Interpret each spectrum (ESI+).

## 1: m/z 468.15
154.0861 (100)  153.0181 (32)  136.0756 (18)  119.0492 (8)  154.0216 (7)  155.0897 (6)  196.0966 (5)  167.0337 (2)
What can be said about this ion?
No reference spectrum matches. Formula: undetermined. By mass alone: 154.0861 C8H12NO2+, 136.0756 C8H10NO+. Often a marker: 136.0756 (tyrosine immonium); isomers are possible. Observed at 87 s.

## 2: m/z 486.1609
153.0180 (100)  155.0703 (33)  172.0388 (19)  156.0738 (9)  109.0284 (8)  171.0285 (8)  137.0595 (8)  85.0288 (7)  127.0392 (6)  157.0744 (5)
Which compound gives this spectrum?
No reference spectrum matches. Formula: undetermined. By mass alone: 155.0703 C8H11O3+, 127.0392 C6H7O3+, 109.0284 C6H5O2+, 85.0288 C4H5O2+. Observed at 80 s.

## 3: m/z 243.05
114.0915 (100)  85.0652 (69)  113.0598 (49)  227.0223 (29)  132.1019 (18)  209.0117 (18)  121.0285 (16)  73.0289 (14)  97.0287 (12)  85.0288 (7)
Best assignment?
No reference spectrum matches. Formula: undetermined. By mass alone: 113.0598 C6H9O2+, 97.0287 C5H5O2+, 85.0652 C5H9O+, 85.0288 C4H5O2+, 73.0289 C3H5O2+. Observed at 99 s.

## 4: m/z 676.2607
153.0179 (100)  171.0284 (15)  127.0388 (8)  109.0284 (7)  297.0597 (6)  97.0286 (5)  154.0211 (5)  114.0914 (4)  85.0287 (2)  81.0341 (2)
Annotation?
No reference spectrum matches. Formula: undetermined. By mass alone: 127.0388 C6H7O3+, 109.0284 C6H5O2+, 97.0286 C5H5O2+. Observed at 165 s.

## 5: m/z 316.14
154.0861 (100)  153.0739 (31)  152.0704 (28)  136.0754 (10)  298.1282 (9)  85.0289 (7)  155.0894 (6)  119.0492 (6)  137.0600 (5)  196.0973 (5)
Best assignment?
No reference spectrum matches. Formula: undetermined. By mass alone: 154.0861 C8H12NO2+, 152.0704 C8H10NO2+, 137.0600 C8H9O2+, 136.0754 C8H10NO+, 85.0289 C4H5O2+. Observed at 63 s.

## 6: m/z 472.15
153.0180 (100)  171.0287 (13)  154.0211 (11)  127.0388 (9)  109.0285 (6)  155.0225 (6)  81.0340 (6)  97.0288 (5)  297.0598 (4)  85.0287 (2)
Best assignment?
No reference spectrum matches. Formula: undetermined. By mass alone: 127.0388 C6H7O3+, 109.0285 C6H5O2+, 81.0340 C5H5O+. Observed at 81 s.

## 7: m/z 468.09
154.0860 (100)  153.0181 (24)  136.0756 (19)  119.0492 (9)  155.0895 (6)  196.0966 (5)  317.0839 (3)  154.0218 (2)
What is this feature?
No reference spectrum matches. Formula: undetermined. By mass alone: 154.0860 C8H12NO2+, 136.0756 C8H10NO+. Often a marker: 136.0756 (tyrosine immonium); isomers are possible. Observed at 88 s.

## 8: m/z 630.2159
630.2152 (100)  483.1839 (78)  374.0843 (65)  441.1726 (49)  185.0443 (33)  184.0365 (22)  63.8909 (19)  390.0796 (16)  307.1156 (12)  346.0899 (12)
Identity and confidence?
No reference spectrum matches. Formula: undetermined. Observed at 123 s.

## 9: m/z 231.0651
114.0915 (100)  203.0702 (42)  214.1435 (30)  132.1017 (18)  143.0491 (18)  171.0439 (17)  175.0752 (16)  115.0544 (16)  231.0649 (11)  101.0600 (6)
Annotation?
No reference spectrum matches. Formula: undetermined. By mass alone: 115.0544 C9H7+, 114.0915 C6H12NO+. Observed at 82 s.

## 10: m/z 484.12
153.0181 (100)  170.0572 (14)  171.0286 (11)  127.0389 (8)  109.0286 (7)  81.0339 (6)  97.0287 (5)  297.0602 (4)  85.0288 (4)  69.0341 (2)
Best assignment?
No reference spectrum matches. Formula: undetermined. By mass alone: 127.0389 C6H7O3+, 109.0286 C6H5O2+, 81.0339 C5H5O+. Observed at 84 s.

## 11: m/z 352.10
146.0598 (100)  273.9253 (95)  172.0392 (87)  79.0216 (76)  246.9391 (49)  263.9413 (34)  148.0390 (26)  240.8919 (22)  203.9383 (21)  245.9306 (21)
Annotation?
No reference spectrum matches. Formula: undetermined. By mass alone: 148.0390 C8H6NO2+, 146.0598 C9H8NO+. Observed at 55 s.

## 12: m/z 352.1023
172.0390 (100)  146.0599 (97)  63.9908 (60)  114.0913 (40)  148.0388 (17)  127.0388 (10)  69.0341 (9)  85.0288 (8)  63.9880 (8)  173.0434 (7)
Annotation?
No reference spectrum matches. Formula: undetermined. By mass alone: 127.0388 C6H7O3+, 114.0913 C6H12NO+, 85.0288 C4H5O2+, 69.0341 C4H5O+. Observed at 159 s.

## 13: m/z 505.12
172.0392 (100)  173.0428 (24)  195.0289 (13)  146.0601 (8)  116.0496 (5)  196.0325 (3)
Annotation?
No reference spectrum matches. Formula: undetermined. Observed at 86 s.

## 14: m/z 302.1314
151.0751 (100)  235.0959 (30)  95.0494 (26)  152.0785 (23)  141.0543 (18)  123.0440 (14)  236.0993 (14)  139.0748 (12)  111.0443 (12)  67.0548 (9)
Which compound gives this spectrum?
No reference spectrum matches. Formula: undetermined. By mass alone: 95.0494 C6H7O+, 67.0548 C5H7+. Observed at 182 s.

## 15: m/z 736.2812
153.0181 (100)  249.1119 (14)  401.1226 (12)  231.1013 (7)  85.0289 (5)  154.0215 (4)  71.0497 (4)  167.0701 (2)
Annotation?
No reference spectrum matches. Formula: undetermined. By mass alone: 85.0289 C4H5O2+. Observed at 153 s.

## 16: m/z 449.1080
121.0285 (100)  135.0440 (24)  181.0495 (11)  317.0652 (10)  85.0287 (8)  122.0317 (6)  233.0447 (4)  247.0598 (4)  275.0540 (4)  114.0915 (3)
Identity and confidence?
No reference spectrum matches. Formula: undetermined. By mass alone: 85.0287 C4H5O2+. Observed at 141 s.

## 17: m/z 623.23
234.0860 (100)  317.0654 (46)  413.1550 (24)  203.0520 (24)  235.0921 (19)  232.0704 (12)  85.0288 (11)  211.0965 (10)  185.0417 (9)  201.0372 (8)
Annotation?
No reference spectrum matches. Formula: undetermined. By mass alone: 85.0288 C4H5O2+. Observed at 126 s.

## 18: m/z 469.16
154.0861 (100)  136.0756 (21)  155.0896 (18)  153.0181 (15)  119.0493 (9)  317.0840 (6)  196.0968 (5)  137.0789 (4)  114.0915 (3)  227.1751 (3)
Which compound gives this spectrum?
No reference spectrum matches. Formula: undetermined. By mass alone: 154.0861 C8H12NO2+, 136.0756 C8H10NO+. Often a marker: 136.0756 (tyrosine immonium); isomers are possible. Observed at 87 s.

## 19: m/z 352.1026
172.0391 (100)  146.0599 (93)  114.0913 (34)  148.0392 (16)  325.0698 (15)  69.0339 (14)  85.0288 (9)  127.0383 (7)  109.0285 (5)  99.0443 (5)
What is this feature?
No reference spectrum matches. Formula: undetermined. By mass alone: 114.0913 C6H12NO+, 109.0285 C6H5O2+, 85.0288 C4H5O2+, 69.0339 C4H5O+. Observed at 102 s.

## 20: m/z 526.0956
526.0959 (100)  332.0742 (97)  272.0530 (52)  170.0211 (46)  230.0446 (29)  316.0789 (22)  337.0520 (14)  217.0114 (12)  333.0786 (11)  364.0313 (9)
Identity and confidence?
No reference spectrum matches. Formula: undetermined. Observed at 86 s.

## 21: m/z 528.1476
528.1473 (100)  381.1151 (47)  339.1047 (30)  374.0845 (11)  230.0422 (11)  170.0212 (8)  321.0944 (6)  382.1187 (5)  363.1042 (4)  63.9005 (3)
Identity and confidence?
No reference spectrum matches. Formula: undetermined. Observed at 102 s.

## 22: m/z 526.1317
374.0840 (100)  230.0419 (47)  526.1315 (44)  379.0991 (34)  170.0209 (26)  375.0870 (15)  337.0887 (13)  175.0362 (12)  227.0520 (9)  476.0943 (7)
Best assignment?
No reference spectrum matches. Formula: undetermined. Observed at 158 s.

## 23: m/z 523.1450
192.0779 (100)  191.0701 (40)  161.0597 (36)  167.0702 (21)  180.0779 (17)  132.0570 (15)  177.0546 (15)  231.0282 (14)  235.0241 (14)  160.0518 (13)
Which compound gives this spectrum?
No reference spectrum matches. Formula: undetermined. Observed at 110 s.

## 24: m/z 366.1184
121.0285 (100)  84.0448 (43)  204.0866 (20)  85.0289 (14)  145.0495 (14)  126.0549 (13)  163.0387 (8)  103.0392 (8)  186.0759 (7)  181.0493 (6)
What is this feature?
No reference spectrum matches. Formula: undetermined. By mass alone: 126.0549 C6H8NO2+, 103.0392 C4H7O3+, 85.0289 C4H5O2+, 84.0448 C4H6NO+. Often a marker: 84.0448 (glutamate or glutamine fragment); isomers are possible. Observed at 115 s.

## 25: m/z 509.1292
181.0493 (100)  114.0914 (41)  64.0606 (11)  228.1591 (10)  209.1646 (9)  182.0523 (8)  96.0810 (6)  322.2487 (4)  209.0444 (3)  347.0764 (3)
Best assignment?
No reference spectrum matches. Formula: undetermined. By mass alone: 114.0914 C6H12NO+, 96.0810 C6H10N+. Observed at 149 s.

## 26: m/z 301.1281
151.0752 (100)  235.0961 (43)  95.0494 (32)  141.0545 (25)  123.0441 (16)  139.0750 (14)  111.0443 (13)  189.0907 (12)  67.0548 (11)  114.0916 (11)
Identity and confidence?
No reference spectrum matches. Formula: undetermined. By mass alone: 141.0545 C7H9O3+, 123.0441 C7H7O2+, 114.0916 C6H12NO+, 111.0443 C6H7O2+, 95.0494 C6H7O+, 67.0548 C5H7+. Observed at 142 s.

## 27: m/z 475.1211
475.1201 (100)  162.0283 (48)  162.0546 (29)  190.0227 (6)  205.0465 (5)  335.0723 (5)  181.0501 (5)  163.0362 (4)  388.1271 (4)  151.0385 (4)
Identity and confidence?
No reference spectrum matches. Formula: undetermined. Observed at 120 s.

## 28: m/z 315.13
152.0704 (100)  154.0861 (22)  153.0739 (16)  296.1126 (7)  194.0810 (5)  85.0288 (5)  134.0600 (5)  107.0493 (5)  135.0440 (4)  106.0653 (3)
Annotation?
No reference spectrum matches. Formula: undetermined. By mass alone: 154.0861 C8H12NO2+, 152.0704 C8H10NO2+, 85.0288 C4H5O2+. Observed at 62 s.

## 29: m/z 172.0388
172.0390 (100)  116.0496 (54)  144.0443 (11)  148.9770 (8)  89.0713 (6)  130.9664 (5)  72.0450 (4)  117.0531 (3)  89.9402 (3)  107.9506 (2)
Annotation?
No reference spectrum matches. Formula: undetermined. By mass alone: 116.0496 C8H6N+. Observed at 86 s.

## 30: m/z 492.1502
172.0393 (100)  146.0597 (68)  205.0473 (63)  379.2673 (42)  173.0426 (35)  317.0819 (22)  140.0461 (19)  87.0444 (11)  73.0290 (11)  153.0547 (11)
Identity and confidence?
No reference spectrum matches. Formula: undetermined. By mass alone: 153.0547 C8H9O3+, 87.0444 C4H7O2+, 73.0290 C3H5O2+. Observed at 104 s.

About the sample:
Sample origin: Euphorbiaceae
MS platform: Q-Exactive Plus
Preparation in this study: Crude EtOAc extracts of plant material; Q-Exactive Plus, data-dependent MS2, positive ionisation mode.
Setting: New Caledonia
Extract: ethyl acetate
Material: plant crude extract
Method: Q-Exactive Plus, ddMS2, positive mode
Study: New Caledonian Euphorbiaceae part1
Keywords: euphorbiaceae, new-caledonia
